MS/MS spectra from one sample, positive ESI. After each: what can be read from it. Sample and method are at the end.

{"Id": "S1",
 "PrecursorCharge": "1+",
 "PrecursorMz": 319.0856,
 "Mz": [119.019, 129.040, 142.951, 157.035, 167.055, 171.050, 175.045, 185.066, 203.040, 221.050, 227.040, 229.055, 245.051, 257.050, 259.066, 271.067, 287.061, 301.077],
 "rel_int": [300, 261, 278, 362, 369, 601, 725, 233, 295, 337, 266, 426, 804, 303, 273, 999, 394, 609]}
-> Losses from the precursor: CH4O to 287.061. No confident formula. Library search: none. tR 2.1 min.

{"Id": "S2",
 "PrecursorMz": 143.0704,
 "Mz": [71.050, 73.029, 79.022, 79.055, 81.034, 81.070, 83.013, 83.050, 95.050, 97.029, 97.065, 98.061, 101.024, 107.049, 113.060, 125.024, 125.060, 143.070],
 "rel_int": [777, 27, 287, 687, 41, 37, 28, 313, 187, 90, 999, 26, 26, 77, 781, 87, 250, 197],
 "label": ["C4H7O+ loss of C3H4O2", "", "", "C6H7+ loss of CH2O2 + H2O", "C5H5O+ loss of C2H6O2", "", "", "C5H7O+ loss of C2H4O2", "C6H7O+ loss of CH4O2", "C5H5O2+ loss of C2H6O", "C6H9O+ loss of CH2O2", "", "", "C7H7O+ loss of 2 H2O", "C6H9O2+ loss of CH2O", "", "C7H9O2+ loss of H2O", "C7H11O3+ precursor"]}
-> C7H11O3+; most likely C7H10O3 as [M+H]+. No structure assigned. tR 2.1 min.

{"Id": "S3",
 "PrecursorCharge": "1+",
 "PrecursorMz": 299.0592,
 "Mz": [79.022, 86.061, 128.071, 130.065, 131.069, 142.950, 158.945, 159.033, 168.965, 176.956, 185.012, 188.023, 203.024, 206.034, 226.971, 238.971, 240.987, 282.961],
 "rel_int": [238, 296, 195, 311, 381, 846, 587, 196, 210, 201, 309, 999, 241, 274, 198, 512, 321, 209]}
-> Fragments with one fitting formula: 130.065 C9H8N+, 86.061 C4H8NO+. No confident formula. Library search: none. tR 2.2 min.

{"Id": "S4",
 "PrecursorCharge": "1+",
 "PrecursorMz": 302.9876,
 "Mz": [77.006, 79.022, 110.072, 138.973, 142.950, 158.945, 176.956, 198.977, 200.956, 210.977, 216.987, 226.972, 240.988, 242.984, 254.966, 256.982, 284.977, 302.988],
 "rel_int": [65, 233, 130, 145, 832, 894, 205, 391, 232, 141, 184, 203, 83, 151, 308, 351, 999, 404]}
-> Reads as inorganic or metal-containing ion. tR 2.1 min.

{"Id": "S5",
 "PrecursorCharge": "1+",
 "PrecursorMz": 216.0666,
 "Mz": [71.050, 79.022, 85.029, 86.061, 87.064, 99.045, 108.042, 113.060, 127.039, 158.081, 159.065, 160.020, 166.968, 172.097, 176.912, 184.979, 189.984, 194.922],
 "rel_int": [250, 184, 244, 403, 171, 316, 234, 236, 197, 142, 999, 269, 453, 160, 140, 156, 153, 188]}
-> Ion formula probably C7H15NNaO3S+. This ion alone may not settle the call. tR 2.0 min.

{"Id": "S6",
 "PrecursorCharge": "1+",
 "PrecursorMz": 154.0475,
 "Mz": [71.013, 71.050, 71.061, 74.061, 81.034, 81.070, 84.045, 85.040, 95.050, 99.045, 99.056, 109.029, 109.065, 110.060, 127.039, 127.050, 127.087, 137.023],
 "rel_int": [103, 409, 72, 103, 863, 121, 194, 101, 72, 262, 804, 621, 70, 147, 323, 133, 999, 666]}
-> Composition C5H9NNaO3+; not identified further. This ion alone may not settle the call. Much of the strong signal is not assigned to this ion. tR 2.0 min.

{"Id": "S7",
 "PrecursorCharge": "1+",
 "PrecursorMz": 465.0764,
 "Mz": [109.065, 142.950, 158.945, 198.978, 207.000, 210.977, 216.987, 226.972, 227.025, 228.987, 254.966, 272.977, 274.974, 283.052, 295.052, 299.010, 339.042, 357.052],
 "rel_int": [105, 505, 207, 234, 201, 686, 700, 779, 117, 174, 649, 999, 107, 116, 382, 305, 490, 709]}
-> Fragments with one fitting formula: 109.065 C7H9O+. No confident formula. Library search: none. tR 2.1 min.

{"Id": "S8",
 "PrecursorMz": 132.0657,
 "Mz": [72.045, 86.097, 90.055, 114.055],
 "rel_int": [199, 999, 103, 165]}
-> C5H10NO3+; most likely C5H9NO3 as [M+H]+. No structure assigned. Much of the strong signal is not assigned to this ion. tR 2.1 min.

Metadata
Source given for the study: Streptomyces
Mass spectrometer: Q Exactive
Sample metadata: extract: methanol; genotype: wild type
Study: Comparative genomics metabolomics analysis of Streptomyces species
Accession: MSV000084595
